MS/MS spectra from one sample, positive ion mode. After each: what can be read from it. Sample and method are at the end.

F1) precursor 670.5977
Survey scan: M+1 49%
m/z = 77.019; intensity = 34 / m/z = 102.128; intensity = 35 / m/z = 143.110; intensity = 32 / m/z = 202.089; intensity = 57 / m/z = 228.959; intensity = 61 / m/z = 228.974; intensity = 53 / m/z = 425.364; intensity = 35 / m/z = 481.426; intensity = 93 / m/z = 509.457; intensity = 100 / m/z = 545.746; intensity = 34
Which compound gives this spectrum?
Composition C40H80NO6+; not identified further. Some main peaks are unassigned, so the spectrum may be mixed. Retention 14.1 min. CE 23.

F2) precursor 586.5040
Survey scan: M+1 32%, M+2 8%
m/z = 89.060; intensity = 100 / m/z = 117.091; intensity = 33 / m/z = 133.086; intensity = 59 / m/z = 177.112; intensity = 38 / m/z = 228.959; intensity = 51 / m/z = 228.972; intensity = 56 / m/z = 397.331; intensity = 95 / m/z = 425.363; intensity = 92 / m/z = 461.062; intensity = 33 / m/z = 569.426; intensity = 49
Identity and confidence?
Ion formula probably C34H68NO6+. Retention 14.1 min. CE 23.

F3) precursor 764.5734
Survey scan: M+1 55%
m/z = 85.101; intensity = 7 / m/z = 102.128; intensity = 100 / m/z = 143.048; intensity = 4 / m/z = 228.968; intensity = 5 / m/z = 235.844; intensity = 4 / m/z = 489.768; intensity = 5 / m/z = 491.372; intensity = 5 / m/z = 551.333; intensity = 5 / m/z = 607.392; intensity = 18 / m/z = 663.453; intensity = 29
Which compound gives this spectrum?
Unassigned. Retention 14.1 min. CE 23.

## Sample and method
Organism: Homo sapiens
Mass spectrometer: Thermo Orbitrap Exploris 240
Run details: material: cultured fibroblast cells; time: 24 hours post infection; treatment: HCMV infection (TB40/E-GFP); strain: HFF-hTERT fibroblasts; chromatography: Reversed phase; Phenomenex Kinetex C18 (100 x 2.1mm,2.6um)
Study: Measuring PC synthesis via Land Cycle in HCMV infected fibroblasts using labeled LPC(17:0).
